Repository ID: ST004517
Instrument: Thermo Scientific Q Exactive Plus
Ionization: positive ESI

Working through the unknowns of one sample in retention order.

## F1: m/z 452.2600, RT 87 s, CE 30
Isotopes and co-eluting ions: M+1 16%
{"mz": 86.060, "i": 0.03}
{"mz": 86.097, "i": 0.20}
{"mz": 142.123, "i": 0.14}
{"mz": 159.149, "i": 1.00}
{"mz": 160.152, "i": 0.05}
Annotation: Candidate ion formulas, none certain: C19H38N3O9+ (score 0.20, explains 76%). Fragments with one fitting formula: 159.149 C8H19N2O+, 142.123 C8H16NO+, 86.097 C5H12N+. Possible markers: 86.097 (leucine or isoleucine immonium).

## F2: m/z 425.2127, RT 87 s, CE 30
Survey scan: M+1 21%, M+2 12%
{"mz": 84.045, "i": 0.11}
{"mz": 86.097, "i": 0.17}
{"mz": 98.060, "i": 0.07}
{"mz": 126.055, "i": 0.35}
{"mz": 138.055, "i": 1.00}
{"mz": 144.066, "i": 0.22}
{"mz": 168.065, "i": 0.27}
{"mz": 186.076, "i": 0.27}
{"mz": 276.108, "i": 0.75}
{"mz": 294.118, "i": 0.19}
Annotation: Fragments with one fitting formula: 168.065 C8H10NO3+, 144.066 C6H10NO3+, 138.055 C7H8NO2+, 126.055 C6H8NO2+, 98.060 C5H8NO+, 86.097 C5H12N+, 84.045 C4H6NO+. Possible markers: 86.097 (leucine or isoleucine immonium).

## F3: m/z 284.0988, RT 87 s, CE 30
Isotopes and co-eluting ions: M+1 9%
{"mz": 152.057, "i": 1.00} [C5H6N5O+]
{"mz": 238.119, "i": 0.03}
Annotation: [M+H]+ of C10H13N5O5; a weak lead is Guanosine, Nc1nc2c(ncn2C2OC(CO)C(O)C2O)c(=O)[nH]1 or something close to it. Likely class: Purine nucleosides. Confidence 0.51.
Chance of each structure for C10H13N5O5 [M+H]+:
Guanosine, Nc1nc2c(ncn2C2OC(CO)C(O)C2O)c(=O)[nH]1 (18%)
Nc1c2ncn(C3OC(CO)C(O)C3O)c2nc[n+]1[O-] (5%)
Crotonoside, Nc1nc(O)nc2c1ncn2C1OC(CO)C(O)C1O (3%)
none of these (74%)

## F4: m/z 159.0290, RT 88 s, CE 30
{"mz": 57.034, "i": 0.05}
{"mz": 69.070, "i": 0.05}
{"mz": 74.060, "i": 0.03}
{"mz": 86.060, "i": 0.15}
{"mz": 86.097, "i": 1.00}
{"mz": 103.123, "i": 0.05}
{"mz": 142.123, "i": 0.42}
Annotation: Unknown. The spectrum may be mixed.

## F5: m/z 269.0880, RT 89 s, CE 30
{"mz": 137.046, "i": 1.00} [C5H5N4O+]
{"mz": 138.049, "i": 0.02}
Annotation: [M+H]+ of C10H12N4O5; a weak lead is Inosine, O=c1nc[nH]c2c1ncn2C1OC(CO)C(O)C1O or something close to it. Confidence 0.52.
Chance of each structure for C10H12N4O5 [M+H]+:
Inosine, O=c1nc[nH]c2c1ncn2C1OC(CO)C(O)C1O (34%)
Allopurinol riboside, OCC1OC(n2ncc3c(O)ncnc32)C(O)C1O (7%)
O=c1ncn(C2OC(CO)C(O)C2O)c2nc[nH]c12 (4%)
none of these (55%)

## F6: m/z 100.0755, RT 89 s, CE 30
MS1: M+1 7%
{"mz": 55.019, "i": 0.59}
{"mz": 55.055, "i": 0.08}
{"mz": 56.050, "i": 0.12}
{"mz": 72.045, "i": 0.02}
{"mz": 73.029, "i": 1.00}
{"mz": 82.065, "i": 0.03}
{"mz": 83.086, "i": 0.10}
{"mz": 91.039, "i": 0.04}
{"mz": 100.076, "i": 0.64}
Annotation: Composition C5H10NO+; not identified further.

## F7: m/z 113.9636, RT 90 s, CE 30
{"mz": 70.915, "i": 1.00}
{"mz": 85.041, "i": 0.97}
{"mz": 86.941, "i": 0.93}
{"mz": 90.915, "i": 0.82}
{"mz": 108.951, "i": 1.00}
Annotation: Likely inorganic or metal-containing ion. Confidence 0.65. The spectrum may be mixed.

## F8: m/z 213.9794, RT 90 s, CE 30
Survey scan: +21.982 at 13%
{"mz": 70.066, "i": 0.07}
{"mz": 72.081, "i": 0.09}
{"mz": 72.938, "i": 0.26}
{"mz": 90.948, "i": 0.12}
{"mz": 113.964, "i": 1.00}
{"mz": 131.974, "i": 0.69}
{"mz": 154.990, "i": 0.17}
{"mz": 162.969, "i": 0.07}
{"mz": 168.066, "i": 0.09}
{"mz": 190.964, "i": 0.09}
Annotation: Likely inorganic or metal-containing ion. Confidence 0.80.

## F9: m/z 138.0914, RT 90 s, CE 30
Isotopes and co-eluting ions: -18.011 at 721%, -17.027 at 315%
{"mz": 54.496, "i": 0.06}
{"mz": 56.749, "i": 0.06}
{"mz": 70.599, "i": 0.07}
{"mz": 90.245, "i": 0.06}
{"mz": 91.493, "i": 0.07}
{"mz": 121.065, "i": 1.00} [C8H9O+ (NH3 lost)]
Annotation: Composition C8H12NO+; not identified further. This scan alone may not settle the call. Confidence 0.98.

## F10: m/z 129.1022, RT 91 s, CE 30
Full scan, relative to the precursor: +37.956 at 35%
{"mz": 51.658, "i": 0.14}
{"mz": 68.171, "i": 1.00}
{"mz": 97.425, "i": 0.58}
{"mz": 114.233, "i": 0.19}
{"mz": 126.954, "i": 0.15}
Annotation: Tentative composition C6H13N2O+. May be an in-source fragment. Some main peaks are unassigned, so the spectrum may be mixed.

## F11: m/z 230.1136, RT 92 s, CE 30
{"mz": 60.081, "i": 0.12} [C3H10N+]
{"mz": 70.066, "i": 0.39} [C4H8N+]
{"mz": 71.069, "i": 0.13}
{"mz": 72.081, "i": 0.11} [C4H10N+]
{"mz": 86.096, "i": 0.09} [C5H12N+]
{"mz": 142.086, "i": 0.22} [C7H12NO2+ (C2H4N2O2 lost)]
{"mz": 143.090, "i": 0.40}
{"mz": 159.076, "i": 0.08} [C6H11N2O3+ (C3H5NO lost)]
{"mz": 184.109, "i": 0.10}
{"mz": 230.114, "i": 1.00} [precursor]
Annotation: Tentative composition C9H16N3O4+. Likely class: Carboxylic acids and derivatives. This scan alone may not settle the call. Confidence 0.83. The spectrum may be mixed.

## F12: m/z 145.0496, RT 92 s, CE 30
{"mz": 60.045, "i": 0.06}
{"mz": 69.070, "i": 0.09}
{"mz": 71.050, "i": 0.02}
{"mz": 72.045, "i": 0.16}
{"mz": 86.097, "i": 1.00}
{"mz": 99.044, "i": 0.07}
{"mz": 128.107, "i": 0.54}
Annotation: Fragments with one fitting formula: 99.044 C5H7O2+, 72.045 C3H6NO+, 69.070 C5H9+. The spectrum may be mixed.

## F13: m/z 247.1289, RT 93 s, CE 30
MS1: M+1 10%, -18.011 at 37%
{"mz": 72.081, "i": 0.80} [C4H10N+]
{"mz": 84.045, "i": 0.59} [C4H6NO+]
{"mz": 86.097, "i": 0.10} [C5H12N+]
{"mz": 102.055, "i": 0.15} [C4H8NO2+]
{"mz": 118.086, "i": 0.54} [C5H12NO2+]
{"mz": 148.061, "i": 0.07} [C5H10NO4+ (C5H9NO lost)]
{"mz": 183.113, "i": 1.00} [C9H15N2O2+ (CH2O2 + H2O lost)]
{"mz": 211.107, "i": 0.07} [C10H15N2O3+ (2 H2O lost)]
{"mz": 229.118, "i": 0.65} [C10H17N2O4+ (H2O lost)]
{"mz": 230.102, "i": 0.05} [C10H16NO5+ (NH3 lost)]
Annotation: [M+H]+ of C10H18N2O5; a weak lead is H-glu-val-oh, CC(C)C(NC(=O)C(N)CCC(=O)O)C(=O)O or something close to it. Likely class: Carboxylic acids and derivatives. Confidence 0.65.
Chance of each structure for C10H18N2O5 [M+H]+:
H-glu-val-oh, CC(C)C(NC(=O)C(N)CCC(=O)O)C(=O)O (65%)
gamma-glutamylvaline, CC(C)C(NC(=O)CCC(N)C(=O)O)C(=O)O (4%)
none of these (31%)

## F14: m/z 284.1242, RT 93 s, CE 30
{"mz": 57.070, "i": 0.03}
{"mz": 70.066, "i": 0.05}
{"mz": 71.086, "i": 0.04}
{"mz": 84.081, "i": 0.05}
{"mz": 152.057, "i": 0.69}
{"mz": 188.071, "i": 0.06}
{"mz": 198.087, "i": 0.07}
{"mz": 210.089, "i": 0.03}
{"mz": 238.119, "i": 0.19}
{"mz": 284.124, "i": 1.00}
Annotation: Losses from the precursor: CH2O2 to 238.119. Fragments with one fitting formula: 84.081 C5H10N+, 71.086 C5H11+.

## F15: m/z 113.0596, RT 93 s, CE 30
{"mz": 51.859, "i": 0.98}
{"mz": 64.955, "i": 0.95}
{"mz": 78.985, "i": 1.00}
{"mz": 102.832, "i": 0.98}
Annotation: Tentative composition C6H9O2+. This scan alone may not settle the call. Some main peaks are unassigned, so the spectrum may be mixed. The spectrum may be mixed.

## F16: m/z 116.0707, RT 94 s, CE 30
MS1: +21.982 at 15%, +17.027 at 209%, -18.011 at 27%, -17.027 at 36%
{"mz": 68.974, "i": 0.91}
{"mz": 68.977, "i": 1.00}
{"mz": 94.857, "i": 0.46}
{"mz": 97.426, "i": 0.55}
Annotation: Composition C5H10NO2+; not identified further. Some main peaks are unassigned, so the spectrum may be mixed.

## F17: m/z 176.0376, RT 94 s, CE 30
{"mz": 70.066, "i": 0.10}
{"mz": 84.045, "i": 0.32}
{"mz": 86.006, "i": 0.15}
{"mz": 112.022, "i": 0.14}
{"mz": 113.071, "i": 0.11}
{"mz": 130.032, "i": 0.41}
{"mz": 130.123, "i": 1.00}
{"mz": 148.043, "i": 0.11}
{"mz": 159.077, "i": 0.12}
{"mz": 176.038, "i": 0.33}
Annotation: Tentative composition C6H10NO3S+.

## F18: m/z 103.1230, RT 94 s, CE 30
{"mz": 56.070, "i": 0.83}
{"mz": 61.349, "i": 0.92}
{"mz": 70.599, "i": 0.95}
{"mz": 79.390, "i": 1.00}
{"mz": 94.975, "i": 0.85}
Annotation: Composition C5H15N2+; not identified further. Another ion of the same compound would help confirm this. Some main peaks are unassigned, so the spectrum may be mixed. The spectrum may be mixed.

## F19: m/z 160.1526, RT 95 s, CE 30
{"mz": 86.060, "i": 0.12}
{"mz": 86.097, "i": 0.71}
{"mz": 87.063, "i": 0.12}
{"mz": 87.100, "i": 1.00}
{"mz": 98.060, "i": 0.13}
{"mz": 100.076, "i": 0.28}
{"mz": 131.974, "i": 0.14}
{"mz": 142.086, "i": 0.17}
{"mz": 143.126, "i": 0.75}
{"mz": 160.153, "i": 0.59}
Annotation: Composition C8H19N2O+; not identified further. What was isolated is the M+1 isotope of that ion.

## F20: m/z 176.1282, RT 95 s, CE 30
{"mz": 84.045, "i": 0.24} [C4H6NO+ (C4H12O2 lost)]
{"mz": 86.006, "i": 0.10}
{"mz": 105.001, "i": 0.07}
{"mz": 112.022, "i": 0.08}
{"mz": 130.032, "i": 0.27}
{"mz": 130.123, "i": 1.00} [C7H16NO+ (CH2O2 lost)]
{"mz": 148.043, "i": 0.08}
{"mz": 149.024, "i": 0.10}
{"mz": 159.076, "i": 0.09}
{"mz": 176.128, "i": 0.12} [precursor]
Annotation: Likely formula C8H17NO3 ([M+H]+, ion C8H18NO3+). Likely class: Carboxylic acids and derivatives. Confidence 0.81. The spectrum may be mixed.

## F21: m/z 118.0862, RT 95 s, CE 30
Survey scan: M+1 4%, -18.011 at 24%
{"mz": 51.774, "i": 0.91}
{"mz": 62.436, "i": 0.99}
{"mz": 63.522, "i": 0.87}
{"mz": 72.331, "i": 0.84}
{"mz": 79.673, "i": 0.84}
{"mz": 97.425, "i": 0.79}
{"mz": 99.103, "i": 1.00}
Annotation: Tentative composition C5H12NO2+. This scan alone may not settle the call. Some main peaks are unassigned, so the spectrum may be mixed.

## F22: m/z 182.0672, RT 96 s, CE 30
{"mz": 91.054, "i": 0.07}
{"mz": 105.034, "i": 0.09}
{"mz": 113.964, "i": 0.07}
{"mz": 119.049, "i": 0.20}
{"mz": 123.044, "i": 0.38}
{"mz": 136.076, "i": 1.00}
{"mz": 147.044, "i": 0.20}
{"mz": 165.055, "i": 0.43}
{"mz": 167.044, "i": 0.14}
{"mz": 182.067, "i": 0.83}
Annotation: Tentative composition C6H8N5O2+. This scan alone may not settle the call. The spectrum may be mixed.

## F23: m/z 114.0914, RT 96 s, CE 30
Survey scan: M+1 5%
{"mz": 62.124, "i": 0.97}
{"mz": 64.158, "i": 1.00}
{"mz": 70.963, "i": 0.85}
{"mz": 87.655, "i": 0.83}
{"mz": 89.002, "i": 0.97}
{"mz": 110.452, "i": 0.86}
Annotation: Composition C6H12NO+; not identified further. This scan alone may not settle the call. Some main peaks are unassigned, so the spectrum may be mixed.

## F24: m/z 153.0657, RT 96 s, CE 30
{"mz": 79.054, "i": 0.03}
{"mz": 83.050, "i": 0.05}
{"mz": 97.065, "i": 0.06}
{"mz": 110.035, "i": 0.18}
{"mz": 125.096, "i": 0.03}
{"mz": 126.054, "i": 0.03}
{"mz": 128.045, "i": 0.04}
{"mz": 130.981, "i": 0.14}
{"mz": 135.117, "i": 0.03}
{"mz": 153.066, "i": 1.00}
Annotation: Tentative composition C7H9N2O2+. May be an in-source fragment. The spectrum may be mixed.

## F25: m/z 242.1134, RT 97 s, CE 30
{"mz": 84.081, "i": 0.04} [C5H10N+]
{"mz": 86.097, "i": 0.05} [C5H12N+]
{"mz": 129.111, "i": 0.03}
{"mz": 166.085, "i": 0.02}
{"mz": 166.098, "i": 0.15} [C8H12N3O+ (C2H4O3 lost)]
{"mz": 196.109, "i": 0.13} [C9H14N3O2+ (CH2O2 lost)]
{"mz": 197.102, "i": 0.02}
{"mz": 212.103, "i": 0.47} [C9H14N3O3+ (CH2O lost)]
{"mz": 225.160, "i": 0.03}
{"mz": 242.115, "i": 1.00} [precursor]
Annotation: Likely formula C10H15N3O4 ([M+H]+, ion C10H16N3O4+). Confidence 0.72.

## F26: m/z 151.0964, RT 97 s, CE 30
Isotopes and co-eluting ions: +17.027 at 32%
{"mz": 89.060, "i": 1.00} [C4H9O2+ (C2H6O2 lost)]
{"mz": 89.064, "i": 0.16}
{"mz": 107.086, "i": 0.37}
{"mz": 110.035, "i": 0.20}
Annotation: Likely formula C6H14O4 ([M+H]+, ion C6H15O4+). Confidence 0.77.
Chance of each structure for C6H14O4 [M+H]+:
Triethylene glycol, OCCOCCOCCO (41%)
none of these (59%)

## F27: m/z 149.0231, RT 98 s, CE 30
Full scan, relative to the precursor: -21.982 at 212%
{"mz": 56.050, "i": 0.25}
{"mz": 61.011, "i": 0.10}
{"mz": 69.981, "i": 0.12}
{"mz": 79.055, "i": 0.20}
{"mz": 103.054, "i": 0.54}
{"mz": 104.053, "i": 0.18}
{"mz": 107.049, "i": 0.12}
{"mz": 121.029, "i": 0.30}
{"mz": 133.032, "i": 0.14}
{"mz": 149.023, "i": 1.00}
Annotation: Composition C8H5O3+; not identified further. This scan alone may not settle the call.

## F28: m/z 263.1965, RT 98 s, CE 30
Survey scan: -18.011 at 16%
{"mz": 86.097, "i": 0.43} [C5H12N+]
{"mz": 131.058, "i": 0.10}
{"mz": 132.102, "i": 0.15} [C6H14NO2+]
{"mz": 147.092, "i": 0.15} [C9H11N2+]
{"mz": 162.041, "i": 0.11}
{"mz": 182.118, "i": 0.18} [C10H16NO2+ (C2H11NO2 lost)]
{"mz": 200.128, "i": 0.97} [C10H18NO3+ (C2H9NO lost)]
{"mz": 218.139, "i": 0.33} [C10H20NO4+ (C2H7N lost)]
{"mz": 228.124, "i": 0.40}
{"mz": 246.134, "i": 1.00}
Annotation: Composition C12H27N2O4+; not identified further. Likely class: Carboxylic acids and derivatives. Confidence 0.93.
Chance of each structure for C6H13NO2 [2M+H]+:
Leucine, CC(C)CC(N)C(=O)O (15%)
Isoleucine, CCC(C)C(N)C(=O)O (10%)
Norleucine, CCCCC(N)C(=O)O (8%)
none of these (67%)

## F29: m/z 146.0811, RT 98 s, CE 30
{"mz": 64.090, "i": 0.09}
{"mz": 84.081, "i": 0.21} [C5H10N+ (CH2O3 lost)]
{"mz": 86.060, "i": 1.00} [C4H8NO+ (C2H4O2 lost)]
{"mz": 86.097, "i": 0.29}
{"mz": 87.044, "i": 0.13} [C4H7O2+ (C2H5NO lost)]
{"mz": 87.100, "i": 0.41}
{"mz": 97.049, "i": 0.09}
{"mz": 101.060, "i": 0.11} [C5H9O2+ (CH3NO lost)]
{"mz": 118.065, "i": 0.10}
{"mz": 129.110, "i": 0.27}
Annotation: Likely formula C6H11NO3 ([M+H]+, ion C6H12NO3+). Confidence 0.79. The spectrum may be mixed.
Chance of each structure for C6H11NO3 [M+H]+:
4-acetamidobutanoate, CC(=O)NCCCC(=O)O (33%)
none of these (67%)

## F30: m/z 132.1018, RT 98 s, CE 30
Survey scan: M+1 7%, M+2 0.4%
{"mz": 54.508, "i": 0.09}
{"mz": 70.399, "i": 0.12}
{"mz": 84.720, "i": 0.08}
{"mz": 86.097, "i": 1.00} [C5H12N+ (CH2O2 lost)]
{"mz": 106.798, "i": 0.09}
Annotation: Likely formula C6H13NO2 ([M+H]+, ion C6H14NO2+). Likely class: Carboxylic acids and derivatives. This scan alone may not settle the call. Confidence 0.71.
Chance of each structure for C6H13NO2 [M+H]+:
Isoleucine, CCC(C)C(N)C(=O)O (25%)
Leucine, CC(C)CC(N)C(=O)O (5%)
none of these (70%)
